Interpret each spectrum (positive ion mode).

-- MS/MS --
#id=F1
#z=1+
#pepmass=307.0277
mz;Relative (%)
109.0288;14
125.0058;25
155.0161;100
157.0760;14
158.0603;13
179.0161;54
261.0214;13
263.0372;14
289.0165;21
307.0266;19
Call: Small ions: 109.0288 C6H5O2+. Ranked ion formulas (unconfirmed): C14H11O6S+, score 0.19. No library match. Eluted at 109 s.

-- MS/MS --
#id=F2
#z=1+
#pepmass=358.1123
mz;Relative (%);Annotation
150.0549;20;C8H8NO2+
163.0389;23;C9H7O3+
164.0422;16;
165.0442;14;
168.1042;4;
178.0498;100;C9H8NO3+
179.0533;12;
196.0604;8;C9H10NO4+
196.0967;11;C10H14NO3+
Call: C15H20NO9+; most likely C15H19NO9 as [M+H]+. No structure assigned. This scan alone may not settle the call. Confidence 0.80. Eluted at 109 s.
Ranked candidates for C15H19NO9 [M+H]+: HMBOA + O-Hex, COc1ccc2c(c1)OC(OC1OC(CO)C(O)C(O)C1O)C(=O)N2 0.14; COc1ccc2c(c1)OC(C1(O)COC(CO)C(O)C1O)C(=O)N2O 0.03; other 0.83

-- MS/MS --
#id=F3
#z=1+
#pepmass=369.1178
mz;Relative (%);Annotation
145.0284;33;C9H5O2+
146.0317;4;
159.1016;7;C8H15O3+
177.0546;100;C10H9O3+
178.0581;14;
Call: [M+H]+ of C17H20O9; a weak lead is 3-O-Feruloylquinic acid, COc1cc(C=CC(=O)OC2CC(O)(C(=O)O)CC(O)C2O)ccc1O or something close to it. Confidence 0.69. Eluted at 110 s.
Ranked candidates for C17H20O9 [M+H]+: 4-Feruloylquinic acid, COc1cc(C=CC(=O)OC2C(O)CC(O)(C(=O)O)CC2O)ccc1O 0.16; 3-O-Feruloylquinic acid, COc1cc(C=CC(=O)OC2CC(O)(C(=O)O)CC(O)C2O)ccc1O 0.12; Methyl chlorogenate, COC(=O)C1(O)CC(O)C(O)C(OC(=O)C=Cc2ccc(O)c(O)c2)C1 0.04; other 0.68

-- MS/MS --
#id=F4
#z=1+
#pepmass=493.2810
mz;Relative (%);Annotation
98.0969;11;C6H12N+
100.0761;8;C5H10NO+
119.0494;10;C8H7O+
155.1178;23;C8H15N2O+
229.2022;12;C11H25N4O+
251.0700;16;C16H11O3+
265.0857;38;C17H13O3+
266.0891;8;
464.2544;8;C27H34N3O4+ (CH3N lost)
493.2808;100;C28H37N4O4+ (precursor)
Call: [M+H]+ of C28H36N4O4; a weak lead is O=C1C2c3cc(ccc3OC2c2ccc(O)cc2)C2CC(O)=NCCCN1CCCCNCCCN2 or something close to it. Likely class: 2-arylbenzofuran flavonoids. Confidence 0.52. Eluted at 111 s.
Ranked candidates for C28H36N4O4 [M+H]+: O=C1C2c3cc(ccc3OC2c2ccc(O)cc2)C2CC(O)=NCCCN1CCCCNCCCN2 0.35; O=C1CC2NCCCNCCCCN(CCCN1)C(=O)C=Cc1ccc(O)c(c1)Oc1ccc2cc1 0.12; O=C1CC2NCCCNCCCCN(CCCN1)C(=O)C1c3c(cccc32)OC1c1ccc(O)cc1 0.11; O=C1CC2NCCCCNCCCN(CCCN1)C(=O)C1c3cc2ccc3OC1c1ccc(O)cc1 0.06; other 0.36

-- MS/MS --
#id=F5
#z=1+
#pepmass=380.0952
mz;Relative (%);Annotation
163.0392;1;C9H7O3+
185.0420;7;C6H10NaO5+
186.1063;1;
200.0349;2;C11H6NO3+
218.0423;16;C9H9NNaO4+
219.0454;2;
380.0950;100;C15H19NNaO9+ (precursor)
Call: [M+Na]+ of C15H19NO9; a weak lead is HMBOA + O-Hex, COc1ccc2c(c1)OC(OC1OC(CO)C(O)C(O)C1O)C(=O)N2 or something close to it. Confidence 0.70. Eluted at 112 s.
Ranked candidates for C15H19NO9 [M+Na]+: HMBOA + O-Hex, COc1ccc2c(c1)OC(OC1OC(CO)C(O)C(O)C1O)C(=O)N2 0.70; cyclo-dopa 5-O-glucoside, O=C(O)C1Cc2cc(OC3OC(CO)C(O)C(O)C3O)c(O)cc2N1 0.08; O=C1Nc2ccc(CO)cc2OC1OC1OC(CO)C(O)C(O)C1O 0.03; other 0.19

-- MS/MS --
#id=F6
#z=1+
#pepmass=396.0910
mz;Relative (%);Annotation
85.0298;13;
97.0289;9;C5H5O2+
109.0287;9;C6H5O2+
127.0393;15;C6H7O3+
132.0445;81;C8H6NO+
150.0551;12;C8H8NO2+
185.0420;100;C6H10NaO5+
203.0526;21;C6H12NaO6+
231.0474;46;C7H12NaO7+
396.0919;30;C15H19NNaO10+ (precursor)
Call: C15H19NNaO10+; most likely C15H19NO10 as [M+Na]+. No structure assigned. This scan alone may not settle the call. Confidence 0.72. Eluted at 113 s.
Ranked candidates for C15H19NO10 [M+Na]+: DIMBOA + O-Hex, COc1ccc2c(c1)OC(OC1OC(CO)C(O)C(O)C1O)C(=O)N2O 0.20; other 0.80

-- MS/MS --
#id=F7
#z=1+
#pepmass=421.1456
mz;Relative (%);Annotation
137.0471;7;
153.0544;7;C8H9O3+
181.0368;13;C8H7NO4+•
196.0603;67;C9H10NO4+
197.0636;8;
224.0552;100;C10H10NO5+
225.0589;15;
242.0656;17;C10H12NO6+
Call: Likely COc1ccc2c(c1OC)OC(OC1OC(CO)C(O)C(O)C1O)C(=O)N2O or a close isomer (C16H21NO11, [M+NH4]+). Confidence 0.72. Eluted at 113 s.
Ranked candidates for C16H21NO11 [M+NH4]+: COc1ccc2c(c1OC)OC(OC1OC(CO)C(O)C(O)C1O)C(=O)N2O 0.72; other 0.28

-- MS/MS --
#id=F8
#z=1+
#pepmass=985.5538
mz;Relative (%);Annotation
98.0968;4;C6H12N+
155.1177;6;C8H15N2O+
229.2022;5;C11H25N4O+
251.0706;4;C16H11O3+
265.0856;12;
464.2530;5;
493.2805;100;
494.2837;33;
Call: Best ion formula, uncertain: C56H73N8O8+. Confidence 0.62. Eluted at 113 s.

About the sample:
Species: Zea mays
Mass spectrometer: Q-Exactive
Method: Q-Exactive LC-MS/MS
Health: infected
Study: 3D-Maize I
MassIVE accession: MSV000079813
